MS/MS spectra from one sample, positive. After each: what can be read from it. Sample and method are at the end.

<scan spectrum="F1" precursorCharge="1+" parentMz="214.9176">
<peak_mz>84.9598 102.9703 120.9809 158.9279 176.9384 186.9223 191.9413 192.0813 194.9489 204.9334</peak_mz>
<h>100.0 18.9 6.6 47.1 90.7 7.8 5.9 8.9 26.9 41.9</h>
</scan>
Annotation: Reads as inorganic or metal-containing ion. RT = 0.9 min

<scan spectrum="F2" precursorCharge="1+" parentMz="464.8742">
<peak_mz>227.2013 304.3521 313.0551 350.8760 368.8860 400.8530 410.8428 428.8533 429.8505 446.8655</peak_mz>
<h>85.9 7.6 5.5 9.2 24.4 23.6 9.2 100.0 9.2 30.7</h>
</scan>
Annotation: Reads as inorganic or metal-containing ion. RT = 0.8 min

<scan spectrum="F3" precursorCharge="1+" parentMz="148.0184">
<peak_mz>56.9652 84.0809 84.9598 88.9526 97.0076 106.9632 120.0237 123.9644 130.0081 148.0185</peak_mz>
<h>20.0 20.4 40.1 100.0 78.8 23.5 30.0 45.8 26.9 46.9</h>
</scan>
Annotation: Losses from the precursor: H2O to 130.0081, CO to 120.0237. RT = 0.9 min

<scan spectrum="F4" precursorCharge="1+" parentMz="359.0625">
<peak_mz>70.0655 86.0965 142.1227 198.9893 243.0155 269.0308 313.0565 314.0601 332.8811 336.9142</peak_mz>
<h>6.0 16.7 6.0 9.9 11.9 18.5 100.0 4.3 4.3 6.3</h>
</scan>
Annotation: Losses from the precursor: CH2O2 to 313.0565. Low-mass fragments fit 86.0965 C5H12N+, 70.0655 C4H8N+. Tentative formulas, best first: C13H16N2O8P+ 0.23; C11H17N2NaO8P+ 0.09; C14H16ClN2O7+ 0.09. RT = 0.9 min

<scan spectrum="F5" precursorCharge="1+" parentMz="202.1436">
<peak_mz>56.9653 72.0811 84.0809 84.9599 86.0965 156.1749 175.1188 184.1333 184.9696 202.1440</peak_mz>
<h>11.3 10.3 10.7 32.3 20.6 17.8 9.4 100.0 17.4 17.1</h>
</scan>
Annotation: Tentative composition C10H20NO3+. RT = 0.9 min.
Peak assignments: 202.1440 = precursor | 184.1333 = C10H18NO2+ | 86.0965 = C5H12N+ | 84.0809 = C5H10N+ | 72.0811 = C4H10N+

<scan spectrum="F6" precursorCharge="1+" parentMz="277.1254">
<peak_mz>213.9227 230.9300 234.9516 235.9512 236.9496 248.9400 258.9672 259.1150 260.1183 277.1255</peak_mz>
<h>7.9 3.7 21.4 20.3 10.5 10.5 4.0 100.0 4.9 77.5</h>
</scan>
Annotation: Losses from the precursor: H2O to 259.1150. Tentative formulas, best first: C16H21O2S+ 0.21. RT = 1.0 min

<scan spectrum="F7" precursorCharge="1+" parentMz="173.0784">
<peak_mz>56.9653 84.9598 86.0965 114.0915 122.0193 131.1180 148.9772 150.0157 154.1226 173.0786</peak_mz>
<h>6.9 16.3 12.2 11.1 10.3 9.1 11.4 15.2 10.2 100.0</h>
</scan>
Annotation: Unassigned. RT = 0.7 min

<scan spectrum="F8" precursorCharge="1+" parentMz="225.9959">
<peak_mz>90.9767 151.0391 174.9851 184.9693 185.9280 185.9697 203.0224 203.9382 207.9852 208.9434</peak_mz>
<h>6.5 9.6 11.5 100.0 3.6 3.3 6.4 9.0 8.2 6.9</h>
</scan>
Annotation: Reads as inorganic or metal-containing ion. RT = 1.0 min

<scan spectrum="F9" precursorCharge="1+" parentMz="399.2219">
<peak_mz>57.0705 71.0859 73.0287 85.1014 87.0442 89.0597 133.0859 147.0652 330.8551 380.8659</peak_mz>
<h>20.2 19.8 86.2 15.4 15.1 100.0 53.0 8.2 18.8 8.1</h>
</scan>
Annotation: Tentative composition C17H35O10+. RT = 1.0 min.
Ranked candidates for C17H34O10 [M+H]+: O=C(O)CCOCCOCCOCCOCCOCCOCCOCCO 0.36 | other 0.64
Peak assignments: 147.0652 = C6H11O4+ | 89.0597 = C4H9O2+ | 87.0442 = C4H7O2+ | 85.1014 = C6H13+ | 73.0287 = C3H5O2+ | 71.0859 = C5H11+ | 57.0705 = C4H9+

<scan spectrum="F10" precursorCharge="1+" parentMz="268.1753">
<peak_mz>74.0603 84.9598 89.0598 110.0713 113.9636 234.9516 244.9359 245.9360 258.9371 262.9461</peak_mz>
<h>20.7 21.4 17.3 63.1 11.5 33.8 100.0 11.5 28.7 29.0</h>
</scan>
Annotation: Tentative composition C11H26NO6+. This spectrum alone may not be enough to confirm it. Some main peaks are unassigned, so the spectrum may be mixed. RT = 1.0 min

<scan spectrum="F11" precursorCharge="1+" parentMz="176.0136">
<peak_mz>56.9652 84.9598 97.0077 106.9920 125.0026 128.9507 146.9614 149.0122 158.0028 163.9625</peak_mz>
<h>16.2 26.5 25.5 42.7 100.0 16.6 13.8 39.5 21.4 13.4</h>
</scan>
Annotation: Probably not a sample metabolite as such: calcium adduct ion, CaC6H6N3O+. RT = 0.8 min

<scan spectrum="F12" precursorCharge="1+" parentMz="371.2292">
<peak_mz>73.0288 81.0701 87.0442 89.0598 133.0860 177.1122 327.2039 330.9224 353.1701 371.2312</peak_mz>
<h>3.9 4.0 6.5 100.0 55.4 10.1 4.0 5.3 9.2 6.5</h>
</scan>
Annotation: [M+H]+ of C16H34O9, probably Octaethylene glycol, OCCOCCOCCOCCOCCOCCOCCOCCO. Likely class: Organooxygen compounds. RT = 0.7 min.
Ranked candidates for C16H34O9 [M+H]+: Octaethylene glycol, OCCOCCOCCOCCOCCOCCOCCOCCO 0.89 | other 0.11
Peak assignments: 371.2312 = precursor | 177.1122 = C8H17O4+ from *CCOCCOCCOCCO | 89.0598 = C4H9O2+ from *CCOCCO | 87.0442 = C4H7O2+

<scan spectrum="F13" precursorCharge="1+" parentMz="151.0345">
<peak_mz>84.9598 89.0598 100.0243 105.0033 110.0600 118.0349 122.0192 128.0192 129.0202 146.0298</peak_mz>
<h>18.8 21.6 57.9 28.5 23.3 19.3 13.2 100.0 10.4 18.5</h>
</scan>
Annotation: Probably not a sample metabolite as such: magnesium adduct ion, MgC5H7N2O2+. A better scan would help confirm this. RT = 0.8 min

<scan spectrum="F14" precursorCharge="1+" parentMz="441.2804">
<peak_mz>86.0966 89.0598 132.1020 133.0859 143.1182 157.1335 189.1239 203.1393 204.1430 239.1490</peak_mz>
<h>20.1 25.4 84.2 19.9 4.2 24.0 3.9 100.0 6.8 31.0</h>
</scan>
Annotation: Low-mass fragments fit 89.0598 C4H9O2+, 86.0966 C5H12N+. Tentative formulas, best first: C19H41N2O9+ 0.11. RT = 0.7 min

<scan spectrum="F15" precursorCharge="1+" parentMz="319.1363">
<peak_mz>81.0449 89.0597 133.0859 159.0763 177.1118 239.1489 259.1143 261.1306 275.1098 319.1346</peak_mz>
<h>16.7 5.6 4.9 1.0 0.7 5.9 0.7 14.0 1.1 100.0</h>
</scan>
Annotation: Low-mass fragments fit 159.0763 C6H11N2O3+, 89.0597 C4H9O2+, 81.0449 C4H5N2+. RT = 1.0 min

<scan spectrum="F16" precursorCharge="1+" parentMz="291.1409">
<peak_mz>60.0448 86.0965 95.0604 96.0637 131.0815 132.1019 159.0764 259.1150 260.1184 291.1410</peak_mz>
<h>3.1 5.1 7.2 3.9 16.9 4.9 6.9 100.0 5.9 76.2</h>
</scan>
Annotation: Losses from the precursor: CH4O to 259.1150. Low-mass fragments fit 131.0815 C5H11N2O2+, 95.0604 C5H7N2+, 86.0965 C5H12N+. Tentative formulas, best first: C9H19N6O5+ 0.18. RT = 1.0 min

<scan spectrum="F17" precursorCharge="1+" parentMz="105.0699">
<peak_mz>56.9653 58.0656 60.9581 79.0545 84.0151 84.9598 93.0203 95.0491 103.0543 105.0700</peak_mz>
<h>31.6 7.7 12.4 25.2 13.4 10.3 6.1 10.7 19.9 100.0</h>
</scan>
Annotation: Ion formula C8H9+; adduct and structure open. RT = 0.9 min

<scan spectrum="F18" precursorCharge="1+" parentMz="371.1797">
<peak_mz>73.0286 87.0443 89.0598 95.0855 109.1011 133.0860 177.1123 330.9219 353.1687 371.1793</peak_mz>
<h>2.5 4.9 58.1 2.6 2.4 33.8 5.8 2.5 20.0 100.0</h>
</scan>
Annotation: Losses from the precursor: H2O to 353.1687. Tentative formulas, best first: C17H27N2O7+ 0.54. The first would be C17H26N2O7 as [M+H]+. Under C17H27N2O7+: fragments: 353.1687 C17H25N2O6+, 177.1123 C8H17O4+, 109.1011 C8H13+, 95.0855 C7H11+, 89.0598 C4H9O2+, 87.0443 C4H7O2+, 73.0286 C3H5O2+. RT = 0.9 min

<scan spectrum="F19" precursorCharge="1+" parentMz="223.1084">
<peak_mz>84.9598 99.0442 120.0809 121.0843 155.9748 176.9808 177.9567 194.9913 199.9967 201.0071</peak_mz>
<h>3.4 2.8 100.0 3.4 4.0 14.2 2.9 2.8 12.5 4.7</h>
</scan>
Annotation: Tentatively Glycyl-phenylalanine, NCC(=O)NC(Cc1ccccc1)C(=O)O or a related isomer (C11H14N2O3, [M+H]+). A better scan would help confirm this. RT = 0.7 min.
Ranked candidates for C11H14N2O3 [M+H]+: Glycyl-phenylalanine, NCC(=O)NC(Cc1ccccc1)C(=O)O 0.51 | other 0.49
Peak assignments: 120.0809 = C8H10N+

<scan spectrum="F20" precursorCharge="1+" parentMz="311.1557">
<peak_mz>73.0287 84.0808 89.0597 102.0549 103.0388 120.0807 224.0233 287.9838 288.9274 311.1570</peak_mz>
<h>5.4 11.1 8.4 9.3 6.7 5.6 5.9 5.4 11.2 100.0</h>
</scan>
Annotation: Low-mass fragments fit 120.0807 C8H10N+, 103.0388 C4H7O3+, 102.0549 C4H8NO2+, 89.0597 C4H9O2+, 84.0808 C5H10N+, 73.0287 C3H5O2+. RT = 1.0 min

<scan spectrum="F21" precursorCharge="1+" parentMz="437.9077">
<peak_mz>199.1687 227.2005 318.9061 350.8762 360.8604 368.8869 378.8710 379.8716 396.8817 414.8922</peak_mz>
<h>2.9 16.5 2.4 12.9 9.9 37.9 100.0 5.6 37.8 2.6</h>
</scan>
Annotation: Reads as inorganic or metal-containing ion. RT = 0.8 min

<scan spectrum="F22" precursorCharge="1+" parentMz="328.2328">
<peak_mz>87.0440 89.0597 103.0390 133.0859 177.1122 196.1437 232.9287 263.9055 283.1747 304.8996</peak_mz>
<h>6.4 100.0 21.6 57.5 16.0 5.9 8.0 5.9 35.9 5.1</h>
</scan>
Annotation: Ion C14H34NO7+, likely [M+NH4]+ of C14H30O7; structure open. Likely class: Organooxygen compounds. RT = 0.9 min.
Ranked candidates for C14H30O7 [M+NH4]+: CCOCCOCCOCCOCCOCCOCCO 0.38 | CCC(O)COCCOCCOCCOCCOCCO 0.04 | other 0.58
Peak assignments: 283.1747 = C12H27O7+ | 177.1122 = C8H17O4+ | 103.0390 = C4H7O3+ | 89.0597 = C4H9O2+ | 87.0440 = C4H7O2+

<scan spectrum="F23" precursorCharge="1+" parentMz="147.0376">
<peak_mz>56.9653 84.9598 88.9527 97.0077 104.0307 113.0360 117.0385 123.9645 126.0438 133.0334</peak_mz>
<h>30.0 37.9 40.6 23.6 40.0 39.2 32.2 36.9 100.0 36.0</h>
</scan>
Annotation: Losses from the precursor: HNCO to 104.0307. RT = 0.7 min

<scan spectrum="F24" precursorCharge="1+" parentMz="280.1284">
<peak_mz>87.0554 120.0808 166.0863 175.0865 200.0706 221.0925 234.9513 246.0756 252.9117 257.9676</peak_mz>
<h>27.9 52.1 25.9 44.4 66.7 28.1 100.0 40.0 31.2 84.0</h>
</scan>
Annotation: Ion formula C13H18N3O4+; adduct and structure open. Some main peaks are unassigned, so the spectrum may be mixed. RT = 0.9 min

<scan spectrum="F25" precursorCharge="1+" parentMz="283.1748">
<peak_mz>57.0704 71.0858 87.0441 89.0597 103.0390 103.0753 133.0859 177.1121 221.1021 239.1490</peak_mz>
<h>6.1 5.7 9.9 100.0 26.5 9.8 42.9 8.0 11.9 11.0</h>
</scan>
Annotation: [M+H]+ of C12H26O7, probably Hexaethylene glycol, OCCOCCOCCOCCOCCOCCO. Likely class: Organooxygen compounds. RT = 0.9 min.
Ranked candidates for C12H26O7 [M+H]+: Hexaethylene glycol, OCCOCCOCCOCCOCCOCCO 0.71 | other 0.29
Peak assignments: 239.1490 = C10H23O6+ | 221.1021 = C9H17O6+ | 177.1121 = C8H17O4+ from *CCOCCOCCOCCO | 103.0753 = C5H11O2+ | 103.0390 = C4H7O3+ | 89.0597 = C4H9O2+ from *CCOCCO | 87.0441 = C4H7O2+ | 71.0858 = C5H11+ | 57.0704 = C4H9+

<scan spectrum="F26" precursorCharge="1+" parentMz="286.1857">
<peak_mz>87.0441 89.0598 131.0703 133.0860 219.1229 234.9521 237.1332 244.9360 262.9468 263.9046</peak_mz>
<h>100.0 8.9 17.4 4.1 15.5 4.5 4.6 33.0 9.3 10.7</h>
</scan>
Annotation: Tentative composition C11H28NO7+. RT = 0.9 min.
Ranked candidates for C11H24O7 [M+NH4]+: COC(O)COCCOCCOCCOCCO 0.47 | other 0.53
Peak assignments: 237.1332 = C10H21O6+ | 219.1229 = C10H19O5+ | 131.0703 = C6H11O3+ | 89.0598 = C4H9O2+ | 87.0441 = C4H7O2+

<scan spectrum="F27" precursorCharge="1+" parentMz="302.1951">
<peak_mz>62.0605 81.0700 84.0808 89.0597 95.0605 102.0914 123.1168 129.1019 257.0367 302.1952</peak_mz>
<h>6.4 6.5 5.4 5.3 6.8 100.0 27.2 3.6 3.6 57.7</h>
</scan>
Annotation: Tentatively CC1(C)CC(OC(=O)CCC(=O)O)CC(C)(C)N1CCO (C15H27NO5, [M+H]+). RT = 0.7 min.
Ranked candidates for C15H27NO5 [M+H]+: CC1(C)CC(OC(=O)CCC(=O)O)CC(C)(C)N1CCO 0.63 | CC1(C)CC(O)CC(C)(C)N1CCOC(=O)CCC(=O)O 0.05 | CCON1C(C)(C)CC(OC(=O)CCC(=O)O)CC1(C)C 0.04 | CC(O)N1C(C)(C)CC(OC(=O)CCC(=O)O)CC1(C)C 0.03 | other 0.25
Peak assignments: 302.1952 = precursor | 123.1168 = C9H15+ | 102.0914 = C5H12NO+ | 89.0597 = C4H9O2+ | 84.0808 = C5H10N+ | 81.0700 = C6H9+ | 62.0605 = C2H8NO+

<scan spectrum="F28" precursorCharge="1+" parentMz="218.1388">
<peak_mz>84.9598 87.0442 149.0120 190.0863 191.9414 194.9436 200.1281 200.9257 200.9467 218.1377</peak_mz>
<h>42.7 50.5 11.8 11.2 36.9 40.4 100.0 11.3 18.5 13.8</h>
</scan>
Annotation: Tentative composition C10H20NO4+. RT = 0.9 min

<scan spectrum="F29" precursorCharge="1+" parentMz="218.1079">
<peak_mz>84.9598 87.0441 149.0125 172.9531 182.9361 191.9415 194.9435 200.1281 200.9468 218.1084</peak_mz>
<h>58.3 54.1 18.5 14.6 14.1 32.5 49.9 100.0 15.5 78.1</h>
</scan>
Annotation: Unknown. RT = 0.8 min

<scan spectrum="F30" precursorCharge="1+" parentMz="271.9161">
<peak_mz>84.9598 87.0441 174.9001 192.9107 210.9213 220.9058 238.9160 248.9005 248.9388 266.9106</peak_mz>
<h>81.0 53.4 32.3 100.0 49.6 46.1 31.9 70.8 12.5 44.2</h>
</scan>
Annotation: Reads as inorganic or metal-containing ion. RT = 1.0 min

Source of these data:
Organism or sample type: Homo sapiens
MS platform: Q Exactive
Study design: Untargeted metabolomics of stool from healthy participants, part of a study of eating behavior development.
Method: C18 RP-UHPLC, Q Exactive, positive mode
Clinical group: healthy
Material: stool
Extract: ethanol-water (9:1)
Data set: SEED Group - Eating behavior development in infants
Keywords: Metabolomics
Accession: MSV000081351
